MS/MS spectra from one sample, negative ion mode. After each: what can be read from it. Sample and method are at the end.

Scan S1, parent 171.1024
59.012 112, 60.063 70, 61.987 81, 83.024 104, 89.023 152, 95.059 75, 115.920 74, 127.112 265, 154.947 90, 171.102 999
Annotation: Best ion formula, uncertain: C9H15O3-. A better scan would help confirm this. The spectrum may be mixed. Observed at 6.7 min. CE 24.

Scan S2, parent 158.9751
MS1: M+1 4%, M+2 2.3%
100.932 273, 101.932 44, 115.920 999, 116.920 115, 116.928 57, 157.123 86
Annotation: Reads as inorganic or metal-containing ion. Observed at 6.7 min. CE 24.

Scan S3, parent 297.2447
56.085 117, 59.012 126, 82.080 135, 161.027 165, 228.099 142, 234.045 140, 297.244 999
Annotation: Best ion formula, uncertain: C18H33O3-. A better scan would help confirm this. The spectrum may be mixed. Observed at 7.1 min. CE 24.

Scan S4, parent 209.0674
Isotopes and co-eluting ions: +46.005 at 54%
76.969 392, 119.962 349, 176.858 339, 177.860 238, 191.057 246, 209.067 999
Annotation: Reads as inorganic or metal-containing ion. A better scan would help confirm this. Observed at 6.7 min. CE 24.

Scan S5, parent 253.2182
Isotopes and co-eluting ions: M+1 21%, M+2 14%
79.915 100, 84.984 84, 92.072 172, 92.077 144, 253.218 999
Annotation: Best ion formula, uncertain: C16H29O2-. A better scan would help confirm this. Observed at 6.7 min. CE 24.

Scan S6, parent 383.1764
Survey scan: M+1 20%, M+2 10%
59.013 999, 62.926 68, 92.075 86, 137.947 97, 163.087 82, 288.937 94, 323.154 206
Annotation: Neutral losses: C2H4O2 to 323.154. Tentative formulas, best first: C25H23N2O2- (score 0.25, explains 60%); C22H24FN2O3- (score 0.13, explains 70%). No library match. Observed at 7.1 min. CE 24.

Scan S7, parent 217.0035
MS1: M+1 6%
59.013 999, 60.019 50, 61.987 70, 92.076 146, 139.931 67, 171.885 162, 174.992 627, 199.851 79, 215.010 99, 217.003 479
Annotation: Neutral losses: C2H2O to 174.992. Tentative formulas, best first: C5H5N4O4S- (score 0.52, explains 51%); C4H11O6P2- (score 0.29, explains 46%). If right, neutral C5H6N4O4S, [M-H]-. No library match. Observed at 6.8 min. CE 24.

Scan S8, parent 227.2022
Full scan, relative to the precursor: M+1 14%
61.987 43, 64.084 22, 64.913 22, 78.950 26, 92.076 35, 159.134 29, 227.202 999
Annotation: Best ion formula, uncertain: C14H27O2-. Observed at 7.0 min. CE 24.

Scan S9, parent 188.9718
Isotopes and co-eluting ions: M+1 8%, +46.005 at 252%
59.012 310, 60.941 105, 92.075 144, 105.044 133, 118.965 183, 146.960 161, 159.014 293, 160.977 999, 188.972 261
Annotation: Neutral losses: CO to 160.977. Formula: undetermined. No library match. Observed at 7.2 min. CE 24.

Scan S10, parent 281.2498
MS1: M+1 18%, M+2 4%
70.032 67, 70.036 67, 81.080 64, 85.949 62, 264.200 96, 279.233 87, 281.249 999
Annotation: The ion is C18H33O2-. A better scan would help confirm this. Observed at 7.1 min. CE 24.

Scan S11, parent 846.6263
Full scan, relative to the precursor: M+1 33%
77.093 179, 100.106 192, 169.115 191, 223.891 237, 241.165 171, 248.829 206, 266.036 205, 281.249 999 "C18H33O2-", 301.935 185, 772.582 321 "C43H83NO8P- loss of C3H6O2"
Annotation: Likely the lipid PC 37:1 (C45H88NO8P, [M+HCOO]-). Observed at 6.9 min. CE 24.

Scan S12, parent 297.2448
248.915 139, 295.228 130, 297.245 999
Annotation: Best ion formula, uncertain: C18H33O3-. A better scan would help confirm this. The spectrum may be mixed. Observed at 6.8 min. CE 24.

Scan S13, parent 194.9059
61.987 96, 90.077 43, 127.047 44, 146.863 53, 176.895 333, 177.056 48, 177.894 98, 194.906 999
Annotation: Reads as inorganic or metal-containing ion. Observed at 7.1 min. CE 24.

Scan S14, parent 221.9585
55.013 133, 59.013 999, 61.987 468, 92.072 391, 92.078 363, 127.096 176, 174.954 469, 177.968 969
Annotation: Reads as inorganic or metal-containing ion. Observed at 6.9 min. CE 24.

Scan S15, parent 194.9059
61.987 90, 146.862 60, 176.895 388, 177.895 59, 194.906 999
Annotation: Reads as inorganic or metal-containing ion. Observed at 6.7 min. CE 24.

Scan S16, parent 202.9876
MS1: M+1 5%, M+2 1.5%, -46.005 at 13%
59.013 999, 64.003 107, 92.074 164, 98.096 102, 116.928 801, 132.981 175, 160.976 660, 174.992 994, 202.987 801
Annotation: Neutral losses: CO to 174.992, C2H2O to 160.976. Formula: undetermined. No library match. Observed at 6.9 min. CE 24.

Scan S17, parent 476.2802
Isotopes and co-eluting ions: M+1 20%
89.994 194, 177.129 226 "C12H17O-", 184.988 206, 232.922 207, 279.234 999 "C18H31O2-", 280.240 248, 347.010 211
Annotation: Tentatively the lipid LPE 18:2 (C23H44NO7P, [M-H]-). Observed at 7.1 min. CE 24.

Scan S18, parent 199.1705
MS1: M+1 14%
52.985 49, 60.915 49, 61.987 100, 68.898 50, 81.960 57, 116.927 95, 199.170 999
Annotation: Best ion formula, uncertain: C12H23O2-. Observed at 7.0 min. CE 24.

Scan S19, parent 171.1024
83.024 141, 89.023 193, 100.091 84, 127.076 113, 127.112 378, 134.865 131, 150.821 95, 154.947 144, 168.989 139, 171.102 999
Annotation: Best ion formula, uncertain: C9H15O3-. A better scan would help confirm this. The spectrum may be mixed. Observed at 7.1 min. CE 24.

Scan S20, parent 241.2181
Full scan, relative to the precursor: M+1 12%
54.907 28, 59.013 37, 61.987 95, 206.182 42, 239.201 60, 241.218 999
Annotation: Best ion formula, uncertain: C15H29O2-. Observed at 7.0 min. CE 24.

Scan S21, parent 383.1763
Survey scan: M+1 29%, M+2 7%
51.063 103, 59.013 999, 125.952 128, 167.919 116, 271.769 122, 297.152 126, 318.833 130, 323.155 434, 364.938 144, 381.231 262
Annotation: Neutral losses: C2H4O2 to 323.155. Tentative formulas, best first: C25H23N2O2- (score 0.40, explains 43%). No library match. Observed at 6.8 min. CE 24.

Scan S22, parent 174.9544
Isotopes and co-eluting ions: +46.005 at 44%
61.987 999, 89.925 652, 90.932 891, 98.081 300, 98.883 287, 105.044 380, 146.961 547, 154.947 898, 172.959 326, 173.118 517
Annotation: Reads as inorganic or metal-containing ion. Observed at 7.0 min. CE 24.

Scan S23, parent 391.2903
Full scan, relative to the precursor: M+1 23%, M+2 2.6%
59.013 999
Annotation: Tentative formulas, best first: C21H43O4S- (score 0.24, explains 66%). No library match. Observed at 6.9 min. CE 24.

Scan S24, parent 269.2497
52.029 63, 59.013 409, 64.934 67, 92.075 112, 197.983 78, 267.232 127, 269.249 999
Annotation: C17H33O2-; most likely C17H34O2 as [M-H]-. No structure assigned. The spectrum may be mixed. Observed at 6.8 min. CE 24.

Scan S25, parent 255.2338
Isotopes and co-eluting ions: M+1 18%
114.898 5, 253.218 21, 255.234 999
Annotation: The ion is C16H31O2-. A better scan would help confirm this. Observed at 6.8 min. CE 24.

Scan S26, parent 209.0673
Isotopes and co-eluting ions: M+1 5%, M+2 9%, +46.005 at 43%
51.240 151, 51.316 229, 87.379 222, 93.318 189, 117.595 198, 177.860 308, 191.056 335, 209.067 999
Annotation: Reads as inorganic or metal-containing ion. A better scan would help confirm this. Observed at 7.0 min. CE 24.

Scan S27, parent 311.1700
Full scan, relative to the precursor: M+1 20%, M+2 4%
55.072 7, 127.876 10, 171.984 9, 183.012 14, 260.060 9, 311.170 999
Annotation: Best ion formula, uncertain: C17H27O3S-. A better scan would help confirm this. Observed at 6.7 min. CE 24.

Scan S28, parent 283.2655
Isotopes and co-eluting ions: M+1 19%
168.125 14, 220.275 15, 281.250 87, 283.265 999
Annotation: Best ion formula, uncertain: C18H35O2-. Observed at 7.2 min. CE 24.

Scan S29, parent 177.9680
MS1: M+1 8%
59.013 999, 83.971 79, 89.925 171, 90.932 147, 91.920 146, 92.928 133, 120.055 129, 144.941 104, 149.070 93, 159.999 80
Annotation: Reads as inorganic or metal-containing ion. Observed at 7.2 min. CE 24.

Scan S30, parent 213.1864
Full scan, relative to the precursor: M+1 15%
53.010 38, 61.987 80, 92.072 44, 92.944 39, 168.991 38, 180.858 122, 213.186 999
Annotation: Best ion formula, uncertain: C13H25O2-. A better scan would help confirm this. Observed at 6.9 min. CE 24.

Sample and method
Source: Homo sapiens
Mass spectrometer: Thermo Q Exactive Orbitrap
Preparation in this study: Cells extracted with cold methanol (2e6 cells/mL), 30 min at -20C, clarified by centrifugation. Reversed-phase UPLC HSS T3, Q Exactive Orbitrap, top10 DDA, positive and negative modes; LipidSearch.
This injection: material: cultured cells; genotype: IFITM3 overexpression; strain: K562; group: K562 Oe-IFITM3; chromatography: Reversed phase; ACQUITY UPLC HSS T3 (150 x 2.1mm,1.8um)
Title: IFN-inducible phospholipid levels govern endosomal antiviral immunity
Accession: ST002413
